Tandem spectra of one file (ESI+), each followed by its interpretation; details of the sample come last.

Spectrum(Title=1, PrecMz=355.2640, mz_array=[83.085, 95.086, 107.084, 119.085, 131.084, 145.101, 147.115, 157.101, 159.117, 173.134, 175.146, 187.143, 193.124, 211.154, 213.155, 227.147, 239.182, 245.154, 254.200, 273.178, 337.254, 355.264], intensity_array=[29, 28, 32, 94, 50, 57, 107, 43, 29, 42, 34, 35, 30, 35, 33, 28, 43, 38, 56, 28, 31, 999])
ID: Composition C24H35O2+; not identified further. May be an in-source fragment. Elutes at 4.5 min.

Spectrum(Title=2, PrecMz=391.2846, mz_array=[119.084, 145.101, 147.114, 157.100, 159.113, 161.132, 173.129, 185.130, 199.150, 213.167, 215.176, 227.178, 245.156, 246.164, 313.209, 337.256, 355.265, 356.265, 357.271, 373.274, 374.280, 391.286], intensity_array=[44, 69, 47, 48, 67, 35, 32, 46, 53, 58, 55, 33, 61, 31, 31, 62, 999, 225, 68, 283, 87, 65], assignment=["", "C11H13+", "", "", "", "", "", "", "C15H19+", "", "", "", "", "", "", "", "C24H35O2+ loss of 2 H2O", "", "", "C24H37O3+ loss of H2O", "", "precursor"])
ID: Composition C24H39O4+; not identified further. A better scan would help confirm this. Elutes at 4.5 min.

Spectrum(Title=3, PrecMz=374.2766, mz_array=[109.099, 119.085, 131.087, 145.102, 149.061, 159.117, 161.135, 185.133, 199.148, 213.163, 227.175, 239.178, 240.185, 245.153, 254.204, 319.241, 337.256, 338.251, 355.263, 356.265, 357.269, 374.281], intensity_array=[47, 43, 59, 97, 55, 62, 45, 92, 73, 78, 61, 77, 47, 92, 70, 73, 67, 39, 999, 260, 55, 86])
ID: Small ions: 159.117 C12H15+, 145.102 C11H13+, 131.087 C10H11+. No confident formula. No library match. Elutes at 4.6 min.

Spectrum(Title=4, PrecMz=426.3203, mz_array=[105.034, 145.063, 158.107, 159.117, 171.114, 173.131, 200.028, 221.152, 232.188, 245.191, 255.209, 261.197, 306.123, 313.216, 330.944, 341.057, 345.067, 355.261, 359.102, 373.273, 374.277, 426.323], intensity_array=[98, 104, 104, 222, 108, 108, 101, 111, 101, 128, 84, 84, 145, 84, 87, 87, 128, 999, 121, 780, 114, 198], assignment=["C7H5O+", "", "", "C12H15+", "", "", "", "", "", "", "", "", "", "C21H29O2+", "", "", "", "C24H35O2+ loss of H9NO3", "", "C24H37O3+ loss of 2 H2O + NH3", "", "precursor"])
ID: [M+NH4]+ of C24H40O5; a weak lead is cholic acid, CC(CCC(=O)O)C1CCC2C3C(O)CC4CC(O)CCC4(C)C3CC(O)C12C or something close to it. Class: Steroids and steroid derivatives. Elutes at 4.6 min.
Ranked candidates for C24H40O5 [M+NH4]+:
- 0.07 cholic acid, CC(CCC(=O)O)C1CCC2C3C(O)CC4CC(O)CCC4(C)C3CC(O)C12C
- 0.05 1,3,12-Trihydroxycholan-24-oic acid, CC(CCC(=O)O)C1CCC2C3CCC4CC(O)CC(O)C4(C)C3CC(O)C12C
- 0.88 something else

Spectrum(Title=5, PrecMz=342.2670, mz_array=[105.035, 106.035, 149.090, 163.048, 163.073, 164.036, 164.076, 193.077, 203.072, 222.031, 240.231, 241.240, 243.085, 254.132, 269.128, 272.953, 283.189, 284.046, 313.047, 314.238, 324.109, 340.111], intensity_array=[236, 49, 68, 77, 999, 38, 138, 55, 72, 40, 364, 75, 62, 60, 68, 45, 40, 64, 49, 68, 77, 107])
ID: Best ion formula, uncertain: C19H36NO4+. A better scan would help confirm this. Much of the strong signal is not assigned to this ion. Elutes at 4.6 min.

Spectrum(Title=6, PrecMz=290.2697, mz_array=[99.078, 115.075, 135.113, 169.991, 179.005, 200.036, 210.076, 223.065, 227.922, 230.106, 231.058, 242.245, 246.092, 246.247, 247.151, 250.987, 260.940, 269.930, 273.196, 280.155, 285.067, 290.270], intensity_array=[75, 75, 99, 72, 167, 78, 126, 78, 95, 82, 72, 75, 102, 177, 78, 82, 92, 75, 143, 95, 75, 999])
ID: Best ion formula, uncertain: C16H36NO3+. A better scan would help confirm this. Elutes at 4.6 min.

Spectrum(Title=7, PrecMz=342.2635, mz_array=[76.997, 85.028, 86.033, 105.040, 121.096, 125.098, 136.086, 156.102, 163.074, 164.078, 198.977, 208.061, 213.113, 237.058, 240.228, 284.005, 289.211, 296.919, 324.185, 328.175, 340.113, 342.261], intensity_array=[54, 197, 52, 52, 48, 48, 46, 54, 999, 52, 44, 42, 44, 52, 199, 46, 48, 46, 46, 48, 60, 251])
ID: Best ion formula, uncertain: C19H36NO4+. A better scan would help confirm this. Much of the strong signal is not assigned to this ion. Elutes at 4.7 min.

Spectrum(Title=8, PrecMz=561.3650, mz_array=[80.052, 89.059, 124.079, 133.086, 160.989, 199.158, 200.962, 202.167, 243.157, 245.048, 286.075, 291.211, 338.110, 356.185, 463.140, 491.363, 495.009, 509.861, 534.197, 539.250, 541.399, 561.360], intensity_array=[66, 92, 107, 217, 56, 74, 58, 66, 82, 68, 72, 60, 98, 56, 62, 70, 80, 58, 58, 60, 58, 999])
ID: Small ions: 89.059 C4H9O2+. No confident formula. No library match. Elutes at 4.7 min.

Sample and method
Source: Homo sapiens
Mass spectrometer: impact
Clinical group: healthy
Material: feces
Extract: ethanol-water (9:1)
Method: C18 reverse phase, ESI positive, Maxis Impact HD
Time: day 2
Data set: Malawi Legume Study
Repository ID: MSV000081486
